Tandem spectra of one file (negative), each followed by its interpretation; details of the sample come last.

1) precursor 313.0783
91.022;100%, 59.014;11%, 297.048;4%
Candidate ion formulas, none certain: C11H21O6S2- 0.31. The spectrum may be mixed. It comes off at 4.6 min. Collision energy 30.

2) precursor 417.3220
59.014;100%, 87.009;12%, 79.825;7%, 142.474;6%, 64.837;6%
Tentative composition C23H45O6-. This scan alone may not settle the call. The spectrum may be mixed. It comes off at 4.6 min. Collision energy 30.

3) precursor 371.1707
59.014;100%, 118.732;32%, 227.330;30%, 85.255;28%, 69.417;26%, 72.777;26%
Composition C18H27O8-; not identified further. This scan alone may not settle the call. The spectrum may be mixed. It comes off at 4.6 min. Collision energy 30.

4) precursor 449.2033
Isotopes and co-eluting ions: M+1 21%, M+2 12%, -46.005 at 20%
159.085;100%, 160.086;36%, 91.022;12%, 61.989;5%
Tentative composition C20H33O11-. This ion alone may not settle the call. Some main peaks are unassigned, so the spectrum may be mixed. It comes off at 4.6 min. Collision energy 30.

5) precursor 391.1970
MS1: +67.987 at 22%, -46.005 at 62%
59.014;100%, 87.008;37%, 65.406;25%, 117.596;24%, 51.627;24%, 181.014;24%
Tentative composition C18H31O9-. It comes off at 4.6 min. Collision energy 30.

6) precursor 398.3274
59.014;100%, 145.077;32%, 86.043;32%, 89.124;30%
Tentative composition C23H44NO4-. This scan alone may not settle the call. It comes off at 4.6 min. Collision energy 30.

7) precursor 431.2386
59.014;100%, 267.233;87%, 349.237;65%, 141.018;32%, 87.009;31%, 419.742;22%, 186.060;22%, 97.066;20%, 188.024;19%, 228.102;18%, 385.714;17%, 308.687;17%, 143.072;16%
Unassigned. The spectrum may be mixed. It comes off at 4.6 min. Collision energy 30.

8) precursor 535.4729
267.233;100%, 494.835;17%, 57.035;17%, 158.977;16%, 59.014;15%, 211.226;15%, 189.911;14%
Tentative composition C34H63O4-. The spectrum may be mixed. It comes off at 4.6 min. Collision energy 30.

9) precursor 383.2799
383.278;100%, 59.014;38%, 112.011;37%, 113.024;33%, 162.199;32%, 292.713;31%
Composition C22H39O5-; not identified further. The spectrum may be mixed. It comes off at 4.6 min. Collision energy 30.

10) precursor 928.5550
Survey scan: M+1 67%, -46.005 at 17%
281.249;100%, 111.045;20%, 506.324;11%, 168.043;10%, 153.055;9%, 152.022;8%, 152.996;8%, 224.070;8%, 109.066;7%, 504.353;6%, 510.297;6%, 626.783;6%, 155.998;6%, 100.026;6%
No annotation. It comes off at 4.7 min. Collision energy 30.

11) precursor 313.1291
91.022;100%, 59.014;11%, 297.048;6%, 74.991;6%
Composition C15H21O7-; not identified further. This ion alone may not settle the call. Some main peaks are unassigned, so the spectrum may be mixed. The spectrum may be mixed. It comes off at 4.7 min. Collision energy 30.

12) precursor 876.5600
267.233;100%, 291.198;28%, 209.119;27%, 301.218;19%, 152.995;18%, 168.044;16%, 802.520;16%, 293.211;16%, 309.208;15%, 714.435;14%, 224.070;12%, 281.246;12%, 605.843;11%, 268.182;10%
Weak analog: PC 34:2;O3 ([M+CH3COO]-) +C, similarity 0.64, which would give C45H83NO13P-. It comes off at 4.7 min. Collision energy 30.

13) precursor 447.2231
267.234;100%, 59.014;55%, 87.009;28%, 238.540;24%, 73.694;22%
Composition C21H35O10-; not identified further. This scan alone may not settle the call. The spectrum may be mixed. It comes off at 4.7 min. Collision energy 30.

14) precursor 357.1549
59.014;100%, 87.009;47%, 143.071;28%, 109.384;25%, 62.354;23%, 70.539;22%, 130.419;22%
Composition C17H25O8-; not identified further. The spectrum may be mixed. It comes off at 4.7 min. Collision energy 30.

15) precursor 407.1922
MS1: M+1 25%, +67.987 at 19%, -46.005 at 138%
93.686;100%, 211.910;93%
Tentative composition C18H31O10-. This scan alone may not settle the call. Some main peaks are unassigned, so the spectrum may be mixed. It comes off at 4.7 min. Collision energy 30.

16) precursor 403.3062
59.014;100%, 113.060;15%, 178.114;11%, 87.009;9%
Composition C22H43O6-; not identified further. This scan alone may not settle the call. The spectrum may be mixed. It comes off at 4.7 min. Collision energy 30.

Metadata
Organism: Caenorhabditis elegans
MS platform: Thermo Orbitrap ID-X Tribrid
Genotype: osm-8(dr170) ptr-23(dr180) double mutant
Medium: NGM plates with OP50, 51 mM NaCl
Method: negative mode lipidomics, C18
Material: whole worms (day 1 adults)
Time: day 1 adult
Run details: sample source: C.Elegans tissue
Data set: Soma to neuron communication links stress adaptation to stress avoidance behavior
